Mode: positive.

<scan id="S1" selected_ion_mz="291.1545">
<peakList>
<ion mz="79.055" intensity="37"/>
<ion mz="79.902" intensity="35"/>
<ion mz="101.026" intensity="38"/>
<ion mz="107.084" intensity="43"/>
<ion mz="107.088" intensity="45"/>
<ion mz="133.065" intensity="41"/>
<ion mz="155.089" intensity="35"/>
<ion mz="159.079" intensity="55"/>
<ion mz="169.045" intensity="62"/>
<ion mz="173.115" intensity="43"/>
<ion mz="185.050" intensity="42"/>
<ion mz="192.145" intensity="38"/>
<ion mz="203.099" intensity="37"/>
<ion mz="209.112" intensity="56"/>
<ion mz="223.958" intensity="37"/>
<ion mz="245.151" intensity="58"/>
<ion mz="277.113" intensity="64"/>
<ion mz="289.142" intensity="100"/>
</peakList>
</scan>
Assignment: No confident formula. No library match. RT 7.0 min.

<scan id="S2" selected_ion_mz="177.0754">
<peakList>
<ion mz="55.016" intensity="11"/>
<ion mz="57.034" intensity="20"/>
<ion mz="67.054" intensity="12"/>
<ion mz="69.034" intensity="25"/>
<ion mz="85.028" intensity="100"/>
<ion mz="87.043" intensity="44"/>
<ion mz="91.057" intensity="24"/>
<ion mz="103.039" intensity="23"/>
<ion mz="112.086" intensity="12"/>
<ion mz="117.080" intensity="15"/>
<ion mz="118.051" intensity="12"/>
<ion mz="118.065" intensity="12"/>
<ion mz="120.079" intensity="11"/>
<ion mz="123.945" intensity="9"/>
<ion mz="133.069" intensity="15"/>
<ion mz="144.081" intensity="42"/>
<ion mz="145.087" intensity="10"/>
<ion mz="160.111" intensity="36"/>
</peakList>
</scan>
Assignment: Low-mass fragments fit 112.086 C5H10N3+, 103.039 C4H7O3+, 85.028 C4H5O2+, 69.034 C4H5O+, 67.054 C5H7+, 57.034 C3H5O+. No confident formula. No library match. RT 1.0 min.

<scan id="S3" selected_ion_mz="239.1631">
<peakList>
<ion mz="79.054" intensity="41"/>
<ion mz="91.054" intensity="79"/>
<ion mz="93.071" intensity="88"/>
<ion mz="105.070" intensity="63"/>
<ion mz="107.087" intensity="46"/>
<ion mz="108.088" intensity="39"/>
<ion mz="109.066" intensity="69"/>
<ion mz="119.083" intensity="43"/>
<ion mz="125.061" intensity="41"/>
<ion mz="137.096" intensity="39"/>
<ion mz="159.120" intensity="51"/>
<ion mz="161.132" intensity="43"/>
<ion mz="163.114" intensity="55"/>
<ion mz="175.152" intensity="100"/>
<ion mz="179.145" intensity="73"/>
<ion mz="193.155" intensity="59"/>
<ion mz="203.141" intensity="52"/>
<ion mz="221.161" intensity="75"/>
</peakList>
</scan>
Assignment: The ion is C14H23O3+. Much of the strong signal is not assigned to this ion. RT 6.9 min.

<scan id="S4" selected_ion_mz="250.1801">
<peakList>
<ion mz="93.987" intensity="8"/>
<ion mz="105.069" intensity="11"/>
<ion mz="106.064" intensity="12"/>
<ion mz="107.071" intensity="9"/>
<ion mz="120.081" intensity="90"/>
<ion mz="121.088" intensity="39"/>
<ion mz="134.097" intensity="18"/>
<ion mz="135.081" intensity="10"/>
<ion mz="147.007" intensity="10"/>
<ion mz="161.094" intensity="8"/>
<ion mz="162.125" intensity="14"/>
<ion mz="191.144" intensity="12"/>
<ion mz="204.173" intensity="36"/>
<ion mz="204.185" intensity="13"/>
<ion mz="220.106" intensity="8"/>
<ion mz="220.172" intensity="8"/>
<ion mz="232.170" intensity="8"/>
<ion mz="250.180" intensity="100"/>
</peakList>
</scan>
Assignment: Best ion formula, uncertain: C15H24NO2+. RT 6.3 min.
Peaks:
  105.069 C8H9+ (C7H15NO2 lost)
  106.064 C7H8N+ (C8H16O2 lost)
  120.081 C8H10N+ (C7H14O2 lost)
  121.088 C8H11N+•
  134.097 C9H12N+ (C6H12O2 lost)
  232.170 C15H22NO+ (H2O lost)
  250.180 C15H24NO2+ (precursor)

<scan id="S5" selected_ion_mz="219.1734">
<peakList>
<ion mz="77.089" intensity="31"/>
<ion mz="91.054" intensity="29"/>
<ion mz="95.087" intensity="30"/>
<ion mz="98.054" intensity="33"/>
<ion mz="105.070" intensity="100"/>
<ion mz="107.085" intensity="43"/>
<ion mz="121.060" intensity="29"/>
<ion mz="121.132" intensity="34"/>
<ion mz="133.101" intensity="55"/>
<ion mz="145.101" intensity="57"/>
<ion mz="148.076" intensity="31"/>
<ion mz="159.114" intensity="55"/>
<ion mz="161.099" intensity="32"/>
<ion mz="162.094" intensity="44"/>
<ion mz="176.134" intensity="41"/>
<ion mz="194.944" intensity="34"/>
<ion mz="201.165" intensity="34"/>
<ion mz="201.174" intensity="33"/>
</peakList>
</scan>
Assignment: The ion is C15H23O+. Much of the strong signal is not assigned to this ion. RT 6.5 min.

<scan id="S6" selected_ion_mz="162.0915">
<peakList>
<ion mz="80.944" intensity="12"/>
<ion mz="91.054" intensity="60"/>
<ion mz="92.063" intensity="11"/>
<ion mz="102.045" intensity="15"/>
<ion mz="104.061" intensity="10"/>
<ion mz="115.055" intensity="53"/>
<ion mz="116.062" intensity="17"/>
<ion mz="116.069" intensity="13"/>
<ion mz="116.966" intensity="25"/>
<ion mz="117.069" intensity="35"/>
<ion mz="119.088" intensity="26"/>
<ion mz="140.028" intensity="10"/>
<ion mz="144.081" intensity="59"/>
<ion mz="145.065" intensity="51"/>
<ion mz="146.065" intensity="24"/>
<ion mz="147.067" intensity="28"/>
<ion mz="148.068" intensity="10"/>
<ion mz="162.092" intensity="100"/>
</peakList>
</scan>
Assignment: Precursor loses NH3 to 145.065, H2O to 144.081, CH3NO to 117.069. Low-mass fragments fit 144.081 C10H10N+, 117.069 C9H9+, 91.054 C7H7+. No confident formula. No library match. RT 6.9 min.

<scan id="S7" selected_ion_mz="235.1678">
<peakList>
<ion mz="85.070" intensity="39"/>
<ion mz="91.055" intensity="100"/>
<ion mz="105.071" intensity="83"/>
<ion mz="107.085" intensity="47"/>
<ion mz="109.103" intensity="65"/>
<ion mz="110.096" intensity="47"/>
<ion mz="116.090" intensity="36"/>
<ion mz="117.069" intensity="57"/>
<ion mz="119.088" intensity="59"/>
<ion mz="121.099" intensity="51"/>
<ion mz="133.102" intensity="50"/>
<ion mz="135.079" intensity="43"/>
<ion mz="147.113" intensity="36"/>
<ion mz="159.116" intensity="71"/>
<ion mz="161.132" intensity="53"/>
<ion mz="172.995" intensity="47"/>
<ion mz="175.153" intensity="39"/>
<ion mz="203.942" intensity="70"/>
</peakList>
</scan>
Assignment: The ion is C15H23O2+. This scan alone may not settle the call. Much of the strong signal is not assigned to this ion. RT 6.4 min.

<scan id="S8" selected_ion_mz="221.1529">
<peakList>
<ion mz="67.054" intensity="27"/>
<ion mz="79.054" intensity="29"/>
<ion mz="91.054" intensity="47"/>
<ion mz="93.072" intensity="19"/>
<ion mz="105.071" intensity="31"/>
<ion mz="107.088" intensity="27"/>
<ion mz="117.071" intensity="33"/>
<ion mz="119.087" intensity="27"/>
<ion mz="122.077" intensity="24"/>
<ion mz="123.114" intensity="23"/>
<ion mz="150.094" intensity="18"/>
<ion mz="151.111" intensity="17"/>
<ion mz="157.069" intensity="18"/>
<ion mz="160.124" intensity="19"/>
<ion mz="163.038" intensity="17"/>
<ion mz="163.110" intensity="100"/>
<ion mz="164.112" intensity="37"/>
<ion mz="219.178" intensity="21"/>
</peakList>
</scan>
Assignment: Best ion formula, uncertain: C14H21O2+. RT 7.0 min.

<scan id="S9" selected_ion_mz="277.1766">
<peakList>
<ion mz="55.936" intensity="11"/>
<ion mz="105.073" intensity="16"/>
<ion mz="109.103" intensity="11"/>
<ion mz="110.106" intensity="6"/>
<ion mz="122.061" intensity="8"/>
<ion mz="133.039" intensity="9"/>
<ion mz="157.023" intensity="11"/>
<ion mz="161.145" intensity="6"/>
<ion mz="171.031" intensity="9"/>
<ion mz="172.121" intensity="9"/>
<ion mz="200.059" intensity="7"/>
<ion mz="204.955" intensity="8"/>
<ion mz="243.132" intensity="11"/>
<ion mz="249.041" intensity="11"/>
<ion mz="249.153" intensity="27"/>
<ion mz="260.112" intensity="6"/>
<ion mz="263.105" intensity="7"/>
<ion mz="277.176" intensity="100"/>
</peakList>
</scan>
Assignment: No confident formula. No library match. RT 7.1 min.

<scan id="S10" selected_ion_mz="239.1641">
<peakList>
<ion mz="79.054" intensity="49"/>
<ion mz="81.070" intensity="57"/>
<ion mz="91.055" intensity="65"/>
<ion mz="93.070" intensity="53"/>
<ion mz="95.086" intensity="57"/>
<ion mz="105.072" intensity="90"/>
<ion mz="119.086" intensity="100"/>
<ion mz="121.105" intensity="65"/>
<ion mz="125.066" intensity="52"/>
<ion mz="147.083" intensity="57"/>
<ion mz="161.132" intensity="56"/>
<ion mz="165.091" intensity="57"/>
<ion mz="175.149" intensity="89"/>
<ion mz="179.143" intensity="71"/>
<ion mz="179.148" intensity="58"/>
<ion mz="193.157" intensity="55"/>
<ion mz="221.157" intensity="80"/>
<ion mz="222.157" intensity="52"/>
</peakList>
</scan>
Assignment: The ion is C14H23O3+. RT 6.3 min.

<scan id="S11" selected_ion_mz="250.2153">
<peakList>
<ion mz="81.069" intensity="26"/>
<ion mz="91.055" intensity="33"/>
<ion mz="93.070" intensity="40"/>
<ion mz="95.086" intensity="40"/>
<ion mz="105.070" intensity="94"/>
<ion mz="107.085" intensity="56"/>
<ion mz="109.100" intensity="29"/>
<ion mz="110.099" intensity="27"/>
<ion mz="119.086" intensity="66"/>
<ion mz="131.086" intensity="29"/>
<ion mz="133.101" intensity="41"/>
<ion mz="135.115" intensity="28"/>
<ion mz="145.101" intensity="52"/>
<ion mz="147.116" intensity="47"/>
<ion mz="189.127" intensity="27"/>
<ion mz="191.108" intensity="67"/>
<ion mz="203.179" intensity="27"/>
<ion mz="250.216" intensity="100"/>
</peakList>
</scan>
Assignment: Best ion formula, uncertain: C16H28NO+. RT 7.4 min.
Peaks:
  81.069 C6H9+ (C10H19NO lost)
  91.055 C7H7+ (C9H21NO lost)
  93.070 C7H9+ (C9H19NO lost)
  95.086 C7H11+ (C9H17NO lost)
  105.070 C8H9+ (C8H19NO lost)
  107.085 C8H11+ (C8H17NO lost)
  109.100 C8H13+ (C8H15NO lost)
  119.086 C9H11+ (C7H17NO lost)
  131.086 C10H11+ (C6H17NO lost)
  133.101 C10H13+ (C6H15NO lost)
  147.116 C11H15+ (C5H13NO lost)
  203.179 C15H23+ (CH5NO lost)
  250.216 C16H28NO+ (precursor)

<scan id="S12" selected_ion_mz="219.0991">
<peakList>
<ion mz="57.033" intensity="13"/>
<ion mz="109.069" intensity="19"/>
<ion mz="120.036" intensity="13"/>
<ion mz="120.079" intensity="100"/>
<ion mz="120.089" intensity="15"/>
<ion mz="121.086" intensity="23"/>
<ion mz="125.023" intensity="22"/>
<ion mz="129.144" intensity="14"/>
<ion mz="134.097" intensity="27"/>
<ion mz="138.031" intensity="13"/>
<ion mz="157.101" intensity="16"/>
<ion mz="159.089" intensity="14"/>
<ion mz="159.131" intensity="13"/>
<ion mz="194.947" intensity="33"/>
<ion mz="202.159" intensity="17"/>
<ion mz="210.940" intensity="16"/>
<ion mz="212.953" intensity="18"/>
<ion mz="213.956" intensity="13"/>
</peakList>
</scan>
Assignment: Low-mass fragments fit 57.033 C3H5O+. No confident formula. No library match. RT 6.0 min.

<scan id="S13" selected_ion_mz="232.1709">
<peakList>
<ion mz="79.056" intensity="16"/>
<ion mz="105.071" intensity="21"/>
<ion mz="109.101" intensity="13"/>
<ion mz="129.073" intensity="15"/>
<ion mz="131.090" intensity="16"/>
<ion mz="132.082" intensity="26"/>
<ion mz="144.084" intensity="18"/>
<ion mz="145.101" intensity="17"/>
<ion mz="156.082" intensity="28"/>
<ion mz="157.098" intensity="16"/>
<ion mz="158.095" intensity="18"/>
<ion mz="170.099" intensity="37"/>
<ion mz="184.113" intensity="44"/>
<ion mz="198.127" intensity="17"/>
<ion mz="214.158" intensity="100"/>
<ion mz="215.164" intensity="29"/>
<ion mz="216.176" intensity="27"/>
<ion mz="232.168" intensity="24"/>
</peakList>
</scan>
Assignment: Low-mass fragments fit 145.101 C11H13+, 109.101 C8H13+. No confident formula. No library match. RT 6.8 min.

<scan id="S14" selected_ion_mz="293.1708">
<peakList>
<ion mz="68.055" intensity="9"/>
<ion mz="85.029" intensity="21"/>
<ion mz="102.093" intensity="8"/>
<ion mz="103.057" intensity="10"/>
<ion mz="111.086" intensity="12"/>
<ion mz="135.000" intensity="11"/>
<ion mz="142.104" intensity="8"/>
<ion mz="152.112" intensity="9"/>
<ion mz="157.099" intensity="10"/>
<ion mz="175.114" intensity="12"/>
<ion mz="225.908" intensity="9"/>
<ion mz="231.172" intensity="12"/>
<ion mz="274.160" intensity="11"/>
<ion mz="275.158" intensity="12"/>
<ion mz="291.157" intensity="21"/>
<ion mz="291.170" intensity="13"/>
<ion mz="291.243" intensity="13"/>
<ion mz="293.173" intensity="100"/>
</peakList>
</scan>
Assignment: Low-mass fragments fit 85.029 C4H5O2+. No confident formula. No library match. RT 7.1 min.

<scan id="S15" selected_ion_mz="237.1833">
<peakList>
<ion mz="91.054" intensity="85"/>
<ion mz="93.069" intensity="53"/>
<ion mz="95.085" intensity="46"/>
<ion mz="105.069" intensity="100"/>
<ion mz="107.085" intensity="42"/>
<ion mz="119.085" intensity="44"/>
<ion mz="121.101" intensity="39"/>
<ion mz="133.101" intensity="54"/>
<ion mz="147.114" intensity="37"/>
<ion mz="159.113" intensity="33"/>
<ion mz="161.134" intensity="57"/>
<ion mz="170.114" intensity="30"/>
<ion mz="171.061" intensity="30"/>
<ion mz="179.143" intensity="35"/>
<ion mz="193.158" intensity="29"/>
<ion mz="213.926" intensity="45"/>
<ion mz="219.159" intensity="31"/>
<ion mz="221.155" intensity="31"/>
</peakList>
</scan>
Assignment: Low-mass fragments fit 133.101 C10H13+, 121.101 C9H13+, 119.085 C9H11+, 91.054 C7H7+. No confident formula. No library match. RT 6.2 min.

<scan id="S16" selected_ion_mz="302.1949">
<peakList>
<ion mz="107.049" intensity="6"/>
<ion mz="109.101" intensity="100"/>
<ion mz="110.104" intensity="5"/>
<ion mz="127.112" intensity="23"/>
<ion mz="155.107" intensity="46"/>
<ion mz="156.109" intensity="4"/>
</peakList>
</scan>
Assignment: Candidate ion formulas, none certain: C15H28NO5+, score 0.52. If right, neutral C15H27NO5, [M+H]+. If C15H28NO5+: fragment formulas: 155.107 C9H15O2+, 127.112 C8H15O+, 109.101 C8H13+, 107.049 C7H7O+. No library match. RT 7.3 min.

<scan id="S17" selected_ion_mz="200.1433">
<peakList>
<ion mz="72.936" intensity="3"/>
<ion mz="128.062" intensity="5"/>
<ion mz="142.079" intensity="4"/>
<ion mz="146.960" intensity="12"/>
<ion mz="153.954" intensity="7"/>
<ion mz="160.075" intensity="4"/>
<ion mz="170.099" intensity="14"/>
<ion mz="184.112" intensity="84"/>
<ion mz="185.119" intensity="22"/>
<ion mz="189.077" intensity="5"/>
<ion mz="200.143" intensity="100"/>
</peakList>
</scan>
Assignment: Best ion formula, uncertain: C14H18N+. The call may need more than this one scan. RT 6.7 min.
Peaks:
  184.112 C13H14N+ (CH4 lost)
  185.119 C13H15N+•
  200.143 C14H18N+ (precursor)

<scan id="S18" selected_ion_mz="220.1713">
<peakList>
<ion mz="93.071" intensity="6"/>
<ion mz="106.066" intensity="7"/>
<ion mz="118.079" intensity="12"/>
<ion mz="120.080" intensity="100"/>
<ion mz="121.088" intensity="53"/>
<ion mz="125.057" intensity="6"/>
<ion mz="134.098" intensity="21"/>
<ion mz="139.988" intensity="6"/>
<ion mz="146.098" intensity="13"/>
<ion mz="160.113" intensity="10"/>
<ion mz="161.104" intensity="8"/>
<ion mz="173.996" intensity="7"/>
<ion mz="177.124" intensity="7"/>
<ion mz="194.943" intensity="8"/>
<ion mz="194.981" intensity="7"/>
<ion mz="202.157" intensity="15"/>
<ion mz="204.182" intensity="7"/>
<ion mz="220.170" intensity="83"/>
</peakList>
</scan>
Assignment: Low-mass fragments fit 106.066 C7H8N+. No confident formula. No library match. RT 5.9 min.

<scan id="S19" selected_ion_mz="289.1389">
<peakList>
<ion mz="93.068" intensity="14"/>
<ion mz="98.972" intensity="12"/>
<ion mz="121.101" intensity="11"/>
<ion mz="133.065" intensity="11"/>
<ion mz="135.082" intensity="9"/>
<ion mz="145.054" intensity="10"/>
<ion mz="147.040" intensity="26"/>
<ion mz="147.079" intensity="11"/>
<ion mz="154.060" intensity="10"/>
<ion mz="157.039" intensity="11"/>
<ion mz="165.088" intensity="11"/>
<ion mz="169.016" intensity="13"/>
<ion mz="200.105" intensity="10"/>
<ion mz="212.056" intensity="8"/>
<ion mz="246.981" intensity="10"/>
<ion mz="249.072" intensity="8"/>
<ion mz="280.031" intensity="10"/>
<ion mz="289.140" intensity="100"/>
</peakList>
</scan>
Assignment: Low-mass fragments fit 121.101 C9H13+. No confident formula. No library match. RT 6.9 min.

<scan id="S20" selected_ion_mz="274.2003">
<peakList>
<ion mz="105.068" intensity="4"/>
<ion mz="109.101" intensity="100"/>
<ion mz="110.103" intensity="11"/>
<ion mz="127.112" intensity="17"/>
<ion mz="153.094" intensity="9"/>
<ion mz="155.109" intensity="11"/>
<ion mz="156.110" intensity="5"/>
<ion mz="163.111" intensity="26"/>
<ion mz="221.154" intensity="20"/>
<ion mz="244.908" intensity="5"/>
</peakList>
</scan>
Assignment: Best ion formula, uncertain: C14H28NO4+. The call may need more than this one scan. RT 7.0 min.
Peaks:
  109.101 C8H13+ (C6H15NO4 lost)
  127.112 C8H15O+ (C6H13NO3 lost)
  163.111 C11H15O+ (C3H13NO3 lost)
  221.154 C14H21O2+ (2 H2O + NH3 lost)

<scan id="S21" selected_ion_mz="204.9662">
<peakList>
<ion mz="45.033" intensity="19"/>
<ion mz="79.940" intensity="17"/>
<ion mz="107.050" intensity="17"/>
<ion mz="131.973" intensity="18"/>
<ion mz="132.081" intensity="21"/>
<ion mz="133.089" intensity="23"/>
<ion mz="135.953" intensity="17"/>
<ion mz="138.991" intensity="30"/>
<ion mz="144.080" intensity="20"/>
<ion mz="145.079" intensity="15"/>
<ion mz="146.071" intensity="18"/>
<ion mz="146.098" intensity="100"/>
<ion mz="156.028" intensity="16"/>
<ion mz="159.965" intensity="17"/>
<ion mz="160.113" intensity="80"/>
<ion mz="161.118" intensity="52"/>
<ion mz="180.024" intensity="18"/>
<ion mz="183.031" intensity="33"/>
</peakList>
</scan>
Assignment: No confident formula. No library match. RT 6.6 min.

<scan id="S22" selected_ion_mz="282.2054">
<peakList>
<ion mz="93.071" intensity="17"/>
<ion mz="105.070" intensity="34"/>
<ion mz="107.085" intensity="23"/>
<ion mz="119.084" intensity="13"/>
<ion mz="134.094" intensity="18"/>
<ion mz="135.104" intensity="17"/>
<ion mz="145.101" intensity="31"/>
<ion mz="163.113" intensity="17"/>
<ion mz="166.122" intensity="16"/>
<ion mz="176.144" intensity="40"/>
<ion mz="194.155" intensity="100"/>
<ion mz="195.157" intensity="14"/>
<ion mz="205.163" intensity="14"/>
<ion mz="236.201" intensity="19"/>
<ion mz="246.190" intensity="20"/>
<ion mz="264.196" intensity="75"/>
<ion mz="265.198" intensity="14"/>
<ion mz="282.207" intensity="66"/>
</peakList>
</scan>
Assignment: Best ion formula, uncertain: C16H28NO3+. The call may need more than this one scan. RT 7.4 min.
Possible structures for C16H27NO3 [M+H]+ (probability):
  CC=CCCCCC(=O)C(C)C(=O)N1CCCC1CO (0.22)
  none of these (0.78)
Peaks:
  105.070 C8H9+ (C8H19NO3 lost)
  107.085 C8H11+ (C8H17NO3 lost)
  135.104 C9H13N+•
  145.101 C11H13+ (C5H15NO3 lost)
  166.122 C10H16NO+ (C6H12O2 lost)
  176.144 C12H18N+ (C4H10O3 lost)
  236.201 C15H26NO+ (CH2O2 lost)
  264.196 C16H26NO2+ (H2O lost)
  282.207 C16H28NO3+ (precursor)

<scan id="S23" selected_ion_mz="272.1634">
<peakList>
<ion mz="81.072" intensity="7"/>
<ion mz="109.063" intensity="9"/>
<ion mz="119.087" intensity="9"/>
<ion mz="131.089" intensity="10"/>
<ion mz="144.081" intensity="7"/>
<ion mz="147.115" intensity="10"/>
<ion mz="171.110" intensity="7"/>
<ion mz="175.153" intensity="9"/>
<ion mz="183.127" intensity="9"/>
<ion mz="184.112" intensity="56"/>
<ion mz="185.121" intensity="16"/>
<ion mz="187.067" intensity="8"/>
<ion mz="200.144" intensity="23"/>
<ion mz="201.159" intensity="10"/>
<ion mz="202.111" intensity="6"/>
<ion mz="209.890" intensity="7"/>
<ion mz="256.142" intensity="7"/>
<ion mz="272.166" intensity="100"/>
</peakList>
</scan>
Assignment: Low-mass fragments fit 144.081 C10H10N+. No confident formula. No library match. RT 6.9 min.

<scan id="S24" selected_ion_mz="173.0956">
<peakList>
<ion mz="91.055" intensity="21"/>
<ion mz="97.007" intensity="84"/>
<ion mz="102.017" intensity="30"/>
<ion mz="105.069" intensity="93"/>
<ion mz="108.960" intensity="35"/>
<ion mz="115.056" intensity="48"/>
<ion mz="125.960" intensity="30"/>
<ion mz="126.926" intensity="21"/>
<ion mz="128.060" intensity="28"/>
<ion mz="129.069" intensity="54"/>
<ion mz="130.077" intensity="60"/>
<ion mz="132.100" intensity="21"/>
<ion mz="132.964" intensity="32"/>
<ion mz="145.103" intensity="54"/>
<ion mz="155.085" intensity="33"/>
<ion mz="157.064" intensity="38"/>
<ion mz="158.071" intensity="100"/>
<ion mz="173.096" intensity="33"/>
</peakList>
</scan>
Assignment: Best ion formula, uncertain: C12H13O+. Much of the strong signal is not assigned to this ion. RT 7.0 min.

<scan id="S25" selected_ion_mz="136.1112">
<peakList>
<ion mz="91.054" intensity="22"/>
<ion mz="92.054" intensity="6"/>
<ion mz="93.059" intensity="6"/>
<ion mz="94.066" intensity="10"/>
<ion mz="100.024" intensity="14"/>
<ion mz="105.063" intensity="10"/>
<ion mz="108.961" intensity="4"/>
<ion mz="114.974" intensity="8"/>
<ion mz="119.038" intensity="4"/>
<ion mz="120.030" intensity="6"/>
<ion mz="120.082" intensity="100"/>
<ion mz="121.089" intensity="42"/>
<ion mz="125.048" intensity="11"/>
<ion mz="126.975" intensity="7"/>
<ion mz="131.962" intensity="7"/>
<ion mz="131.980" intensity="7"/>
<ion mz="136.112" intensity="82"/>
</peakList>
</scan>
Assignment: The ion is C9H14N+. This scan alone may not settle the call. RT 1.2 min.
Peaks:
  91.054 C7H7+ (C2H7N lost)
  120.082 C8H10N+ (CH4 lost)
  121.089 C8H11N+•
  136.112 C9H14N+ (precursor)

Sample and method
Organism: Dictyotales
Acquired on: UHPLC-ESI-MS qTof
Preparation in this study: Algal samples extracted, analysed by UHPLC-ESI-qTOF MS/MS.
Title: Dictyotales metabolomes and phylogeny project
